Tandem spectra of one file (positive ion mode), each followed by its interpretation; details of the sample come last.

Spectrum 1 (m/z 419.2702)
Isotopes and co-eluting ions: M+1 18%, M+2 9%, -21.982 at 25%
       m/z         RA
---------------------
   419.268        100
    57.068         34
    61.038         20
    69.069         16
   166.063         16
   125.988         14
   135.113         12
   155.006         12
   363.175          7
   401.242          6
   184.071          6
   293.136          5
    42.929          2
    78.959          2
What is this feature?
By mass alone: 69.069 C5H9+, 57.068 C4H9+. No confident formula. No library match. RT = 932 s Energy setting: 20.

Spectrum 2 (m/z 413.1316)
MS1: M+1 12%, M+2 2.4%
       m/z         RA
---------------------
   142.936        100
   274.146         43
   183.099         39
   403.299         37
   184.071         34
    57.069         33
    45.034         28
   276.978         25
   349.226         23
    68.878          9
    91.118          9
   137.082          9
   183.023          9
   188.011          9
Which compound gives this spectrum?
By mass alone: 57.069 C4H9+, 45.034 C2H5O+. No confident formula. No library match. RT = 932 s Energy setting: 20.

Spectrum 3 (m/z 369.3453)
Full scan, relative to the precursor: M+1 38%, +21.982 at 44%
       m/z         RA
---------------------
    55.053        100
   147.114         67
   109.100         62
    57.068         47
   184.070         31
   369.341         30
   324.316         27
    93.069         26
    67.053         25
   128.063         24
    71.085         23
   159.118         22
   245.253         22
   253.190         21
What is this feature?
Ranked ion formulas (unconfirmed): C22H45N2O2+ (62% of fragment height). Top candidate: [M+H]+ of C22H44N2O2. Under C22H45N2O2+: assigned ions: 159.118 C12H15+, 147.114 C6H15N2O2+, 109.100 C8H13+, 93.069 C7H9+, 71.085 C5H11+, 67.053 C5H7+, 57.068 C4H9+, 55.053 C4H7+. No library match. RT = 932 s Energy setting: 20.

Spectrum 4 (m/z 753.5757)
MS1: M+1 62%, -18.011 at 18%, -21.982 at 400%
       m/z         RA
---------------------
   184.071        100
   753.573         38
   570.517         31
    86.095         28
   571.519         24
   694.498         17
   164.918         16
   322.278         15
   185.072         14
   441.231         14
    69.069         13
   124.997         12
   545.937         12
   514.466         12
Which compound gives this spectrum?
Neutral losses: C3H9N to 694.498. By mass alone: 86.095 C5H12N+, 69.069 C5H9+. No confident formula. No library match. RT = 932 s Energy setting: 20.

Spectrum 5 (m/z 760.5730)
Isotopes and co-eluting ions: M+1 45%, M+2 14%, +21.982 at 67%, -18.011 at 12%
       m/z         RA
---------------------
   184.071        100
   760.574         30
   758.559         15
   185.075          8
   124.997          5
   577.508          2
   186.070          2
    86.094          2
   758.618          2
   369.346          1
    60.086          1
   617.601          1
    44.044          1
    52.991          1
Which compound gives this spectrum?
Likely formula C42H82NO8P ([M+H]+, ion C42H83NO8P+). Class: Glycerophospholipids. This scan alone may not settle the call. Confidence 0.83. RT = 932 s Energy setting: 20.
Fragment ions: 184.071: C5H15NO4P+ | 760.574: C42H83NO8P+ precursor

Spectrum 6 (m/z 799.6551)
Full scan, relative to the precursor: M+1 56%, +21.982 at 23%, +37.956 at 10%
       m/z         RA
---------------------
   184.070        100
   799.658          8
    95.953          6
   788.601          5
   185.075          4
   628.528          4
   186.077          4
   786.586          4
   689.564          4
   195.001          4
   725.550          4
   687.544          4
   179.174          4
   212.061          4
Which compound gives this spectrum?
Ion formula C46H92N2O6P+; adduct and structure open. This scan alone may not settle the call. RT = 933 s Energy setting: 20.

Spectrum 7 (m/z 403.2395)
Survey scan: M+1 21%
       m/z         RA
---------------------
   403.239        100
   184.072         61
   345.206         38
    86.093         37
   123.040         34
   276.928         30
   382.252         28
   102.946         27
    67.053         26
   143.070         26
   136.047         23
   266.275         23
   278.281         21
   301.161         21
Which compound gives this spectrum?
No confident formula. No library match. RT = 933 s Energy setting: 20.

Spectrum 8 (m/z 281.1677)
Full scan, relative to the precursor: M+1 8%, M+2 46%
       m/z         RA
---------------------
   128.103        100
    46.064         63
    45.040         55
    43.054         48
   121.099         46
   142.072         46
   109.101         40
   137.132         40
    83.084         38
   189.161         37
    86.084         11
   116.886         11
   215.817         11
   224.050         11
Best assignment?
By mass alone: 109.101 C8H13+, 83.084 C6H11+, 46.064 C2H8N+, 43.054 C3H7+. No confident formula. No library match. RT = 933 s Energy setting: 20.

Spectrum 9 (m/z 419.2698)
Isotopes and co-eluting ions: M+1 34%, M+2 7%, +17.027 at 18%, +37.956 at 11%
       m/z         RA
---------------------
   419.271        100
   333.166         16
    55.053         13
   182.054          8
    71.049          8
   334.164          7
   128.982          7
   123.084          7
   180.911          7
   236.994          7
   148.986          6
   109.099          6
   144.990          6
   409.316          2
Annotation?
By mass alone: 55.053 C4H7+. No confident formula. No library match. RT = 933 s Energy setting: 20.

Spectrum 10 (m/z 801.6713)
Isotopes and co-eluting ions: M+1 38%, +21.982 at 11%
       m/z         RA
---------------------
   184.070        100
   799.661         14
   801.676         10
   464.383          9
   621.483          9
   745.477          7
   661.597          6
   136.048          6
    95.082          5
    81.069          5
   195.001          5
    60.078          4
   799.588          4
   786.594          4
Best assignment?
Ion formula probably C46H92N2O6P+. What was isolated is the M+2 isotope of that ion. RT = 933 s Energy setting: 20.

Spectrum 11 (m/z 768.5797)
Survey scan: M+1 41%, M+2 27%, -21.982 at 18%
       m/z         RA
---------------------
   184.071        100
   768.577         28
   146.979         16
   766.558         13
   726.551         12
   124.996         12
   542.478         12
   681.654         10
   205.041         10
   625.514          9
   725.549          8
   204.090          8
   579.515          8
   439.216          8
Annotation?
A weak lead: PC O-36:4, C44H82NO7P, [M+H]+. Confidence 0.58. RT = 933 s Energy setting: 20.
Fragment ions: 184.071: C5H15NO4P+ | 579.515: C33H72O5P+ | 725.549: C42H78O7P+

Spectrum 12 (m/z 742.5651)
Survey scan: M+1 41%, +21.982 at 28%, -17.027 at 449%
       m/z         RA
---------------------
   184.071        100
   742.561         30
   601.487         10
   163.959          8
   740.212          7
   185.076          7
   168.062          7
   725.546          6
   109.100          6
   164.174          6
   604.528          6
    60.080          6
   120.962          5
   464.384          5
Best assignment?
Likely the lipid PC O-34:3 (C42H80NO7P, [M+H]+). This scan alone may not settle the call. Confidence 0.70. RT = 933 s Energy setting: 20.
Fragment ions: 60.080: C3H10N+ | 109.100: C8H13+ | 184.071: C5H15NO4P+ | 464.384: C25H55NO4P+ | 604.528: C38H70NO4+ | 725.546: C42H78O7P+

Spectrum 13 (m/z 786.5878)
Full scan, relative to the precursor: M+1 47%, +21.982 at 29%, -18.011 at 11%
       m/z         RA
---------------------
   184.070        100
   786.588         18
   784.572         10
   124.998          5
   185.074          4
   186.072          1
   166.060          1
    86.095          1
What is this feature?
Ion formula probably C44H85NO8P+. This scan alone may not settle the call. Confidence 0.80. RT = 934 s Energy setting: 20.
Fragment ions: 124.998: C2H6O4P+ | 184.070: C5H15NO4P+ | 786.588: C44H85NO8P+ precursor

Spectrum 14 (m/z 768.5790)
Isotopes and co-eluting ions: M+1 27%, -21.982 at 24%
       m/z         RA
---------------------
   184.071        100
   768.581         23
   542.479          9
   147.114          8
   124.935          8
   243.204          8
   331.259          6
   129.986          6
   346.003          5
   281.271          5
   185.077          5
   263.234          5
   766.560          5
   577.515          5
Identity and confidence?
Likely formula C44H82NO7P ([M+H]+, ion C44H83NO7P+). This scan alone may not settle the call. Confidence 0.70. RT = 934 s Energy setting: 20.
Fragment ions: 184.071: C5H15NO4P+ | 263.234: C18H31O+ | 331.259: C22H35O2+ | 768.581: C44H83NO7P+ precursor

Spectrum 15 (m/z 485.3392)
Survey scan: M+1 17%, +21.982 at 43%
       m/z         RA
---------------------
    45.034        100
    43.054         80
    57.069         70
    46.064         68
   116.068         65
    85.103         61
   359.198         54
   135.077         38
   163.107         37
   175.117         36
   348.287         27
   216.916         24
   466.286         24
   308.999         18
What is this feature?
By mass alone: 116.068 C5H10NO2+, 85.103 C6H13+, 57.069 C4H9+, 46.064 C2H8N+, 45.034 C2H5O+, 43.054 C3H7+. Ranked ion formulas (unconfirmed): C26H49N2O4S+ (69% of fragment height). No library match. RT = 934 s Energy setting: 20.

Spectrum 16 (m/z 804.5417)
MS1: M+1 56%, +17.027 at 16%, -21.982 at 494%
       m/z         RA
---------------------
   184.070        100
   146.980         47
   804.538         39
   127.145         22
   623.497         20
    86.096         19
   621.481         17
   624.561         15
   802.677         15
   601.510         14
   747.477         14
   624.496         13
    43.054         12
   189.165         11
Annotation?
A weak lead: PC 38:7, C46H78NO8P, [M+H]+. This scan alone may not settle the call. Confidence 0.67. RT = 934 s Energy setting: 20.
Fragment ions: 43.054: C3H7+ | 86.096: C5H12N+ | 184.070: C5H15NO4P+

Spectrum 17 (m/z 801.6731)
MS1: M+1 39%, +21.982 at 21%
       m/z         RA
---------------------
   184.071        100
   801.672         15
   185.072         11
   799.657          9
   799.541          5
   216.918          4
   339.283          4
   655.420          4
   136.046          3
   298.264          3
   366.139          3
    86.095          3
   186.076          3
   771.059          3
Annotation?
A weak lead: SM 41:2;O2, C46H91N2O6P, [M+H]+. What was isolated is the M+2 isotope of that ion. Confidence 0.64. RT = 934 s Energy setting: 20.

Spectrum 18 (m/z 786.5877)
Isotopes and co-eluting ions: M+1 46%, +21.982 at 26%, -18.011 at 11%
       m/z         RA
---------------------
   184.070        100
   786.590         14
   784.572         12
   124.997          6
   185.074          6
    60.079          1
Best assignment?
Ion formula probably C44H85NO8P+. This scan alone may not settle the call. Confidence 0.74. RT = 934 s Energy setting: 20.
Fragment ions: 184.070: C5H15NO4P+ | 786.590: C44H85NO8P+ precursor

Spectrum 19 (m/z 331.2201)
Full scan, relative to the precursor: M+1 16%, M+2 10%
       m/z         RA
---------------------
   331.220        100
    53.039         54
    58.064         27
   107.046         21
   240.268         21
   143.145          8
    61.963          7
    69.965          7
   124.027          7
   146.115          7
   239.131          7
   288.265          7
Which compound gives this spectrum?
By mass alone: 58.064 C3H8N+, 53.039 C4H5+. No confident formula. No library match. RT = 934 s Energy setting: 20.

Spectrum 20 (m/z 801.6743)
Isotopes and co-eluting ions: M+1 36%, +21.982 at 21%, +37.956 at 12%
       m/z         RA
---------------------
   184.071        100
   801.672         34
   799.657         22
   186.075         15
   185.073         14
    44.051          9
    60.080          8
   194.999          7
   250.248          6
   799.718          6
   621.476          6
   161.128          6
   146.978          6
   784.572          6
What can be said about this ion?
Likely the lipid SM 41:1;O2 (C46H93N2O6P, [M+H]+). Confidence 0.75. RT = 934 s Energy setting: 20.
Fragment ions: 44.051: C2H6N+ | 60.080: C3H10N+ | 161.128: C7H17N2O2+ | 184.071: C5H15NO4P+ | 801.672: C46H94N2O6P+ precursor

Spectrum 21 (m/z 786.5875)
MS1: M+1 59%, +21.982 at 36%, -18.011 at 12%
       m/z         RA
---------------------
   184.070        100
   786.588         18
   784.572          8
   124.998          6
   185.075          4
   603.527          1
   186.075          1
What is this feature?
Ion formula probably C44H85NO8P+. This scan alone may not settle the call. Confidence 0.79. RT = 935 s Energy setting: 20.
Fragment ions: 124.998: C2H6O4P+ | 184.070: C5H15NO4P+ | 786.588: C44H85NO8P+ precursor

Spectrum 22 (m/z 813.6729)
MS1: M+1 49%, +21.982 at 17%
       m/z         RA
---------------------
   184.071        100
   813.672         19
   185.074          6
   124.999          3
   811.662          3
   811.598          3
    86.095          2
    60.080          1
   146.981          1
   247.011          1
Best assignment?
Likely the lipid SM 42:2;O2 (C47H93N2O6P, [M+H]+). This scan alone may not settle the call. Confidence 0.87. RT = 935 s Energy setting: 20.
Fragment ions: 184.071: C5H15NO4P+ | 813.672: C47H94N2O6P+ precursor

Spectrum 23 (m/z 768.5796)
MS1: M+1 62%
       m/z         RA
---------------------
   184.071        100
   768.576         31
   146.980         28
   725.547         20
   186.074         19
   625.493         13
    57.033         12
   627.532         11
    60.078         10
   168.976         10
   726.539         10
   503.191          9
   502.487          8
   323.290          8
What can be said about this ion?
Likely formula C44H82NO7P ([M+H]+, ion C44H83NO7P+). Class: Glycerophospholipids. This scan alone may not settle the call. Confidence 0.73. RT = 935 s Energy setting: 20.
Fragment ions: 57.033: C3H5O+ | 184.071: C5H15NO4P+ | 323.290: C21H39O2+ | 625.493: C37H70O5P+ | 627.532: C41H71O4+ | 725.547: C42H78O7P+ | 726.539: C41H77NO7P+

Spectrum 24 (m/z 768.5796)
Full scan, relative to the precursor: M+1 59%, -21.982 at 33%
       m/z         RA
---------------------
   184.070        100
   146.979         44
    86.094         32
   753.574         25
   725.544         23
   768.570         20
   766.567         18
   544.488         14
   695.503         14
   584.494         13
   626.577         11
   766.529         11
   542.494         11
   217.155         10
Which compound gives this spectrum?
Likely formula C44H82NO7P ([M+H]+, ion C44H83NO7P+). Class: Glycerophospholipids. This scan alone may not settle the call. Confidence 0.73. RT = 935 s Energy setting: 20.
Fragment ions: 86.094: C5H12N+ | 184.070: C5H15NO4P+ | 695.503: C40H72O7P+ | 725.544: C42H78O7P+

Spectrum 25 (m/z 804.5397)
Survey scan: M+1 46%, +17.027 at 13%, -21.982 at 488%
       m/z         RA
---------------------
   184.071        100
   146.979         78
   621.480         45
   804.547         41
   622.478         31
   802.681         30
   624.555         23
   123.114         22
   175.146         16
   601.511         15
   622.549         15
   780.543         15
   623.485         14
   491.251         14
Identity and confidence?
A weak lead: PC 38:7, C46H78NO8P, [M+H]+. This scan alone may not settle the call. Confidence 0.66. RT = 935 s Energy setting: 20.
Fragment ions: 175.146: C13H19+ | 184.071: C5H15NO4P+ | 491.251: C27H40O6P+ | 804.547: C46H79NO8P+ precursor

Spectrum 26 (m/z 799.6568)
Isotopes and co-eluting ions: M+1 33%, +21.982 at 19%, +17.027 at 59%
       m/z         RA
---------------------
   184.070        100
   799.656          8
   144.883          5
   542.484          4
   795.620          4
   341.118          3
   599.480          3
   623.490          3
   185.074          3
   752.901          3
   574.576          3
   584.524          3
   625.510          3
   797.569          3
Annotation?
Ion formula probably C46H92N2O6P+. Confidence 0.58. RT = 935 s Energy setting: 20.
Fragment ions: 184.070: C5H15NO4P+ | 799.656: C46H92N2O6P+ precursor

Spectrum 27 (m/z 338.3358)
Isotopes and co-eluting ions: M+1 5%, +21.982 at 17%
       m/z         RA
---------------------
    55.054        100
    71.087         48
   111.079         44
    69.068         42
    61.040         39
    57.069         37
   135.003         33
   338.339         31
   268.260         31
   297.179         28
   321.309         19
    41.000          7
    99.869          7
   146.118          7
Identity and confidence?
Ion formula probably C22H44NO+. This scan alone may not settle the call. Confidence 0.67. RT = 936 s Energy setting: 20.
Fragment ions: 55.054: C4H7+ | 57.069: C4H9+ | 69.068: C5H9+ | 71.087: C5H11+ | 111.079: C7H11O+ | 268.260: C17H34NO+ | 338.339: C22H44NO+ precursor

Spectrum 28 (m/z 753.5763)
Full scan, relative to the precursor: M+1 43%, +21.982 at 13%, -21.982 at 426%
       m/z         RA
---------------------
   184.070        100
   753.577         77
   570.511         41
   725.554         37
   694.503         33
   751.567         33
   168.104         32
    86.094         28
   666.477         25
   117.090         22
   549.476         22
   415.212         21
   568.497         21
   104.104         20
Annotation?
Neutral losses: C3H9N to 694.503. By mass alone: 86.094 C5H12N+. No confident formula. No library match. RT = 936 s Energy setting: 20.

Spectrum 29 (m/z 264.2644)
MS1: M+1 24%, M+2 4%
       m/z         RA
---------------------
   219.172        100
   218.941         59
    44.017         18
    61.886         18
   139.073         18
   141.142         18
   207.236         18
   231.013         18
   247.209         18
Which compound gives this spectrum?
Ion formula probably C18H34N+. Possibly formed in the source. Much of the strong signal is not assigned to this ion. RT = 936 s Energy setting: 20.

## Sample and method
Sample origin: Homo sapiens
Instrument: Bruker TIMS tof MS
Preparation in this study: Urine centrifuged, passed through 10 kDa FASP membrane (filtrate and residue collected) or left untreated, water-diluted; reversed-phase C18 LC, Bruker timsTOF/QTOF, positive mode, auto-MS/MS.
Material: urine
Extract: FASP filtrate
Sample: chromatography: Reversed phase; Bruker Intensity Solo 1.8 C18-2 (2.1 × 100 mm 1.8 μm 90 Å); factor: Metabolite peak Area; sample source: Urine
Dataset: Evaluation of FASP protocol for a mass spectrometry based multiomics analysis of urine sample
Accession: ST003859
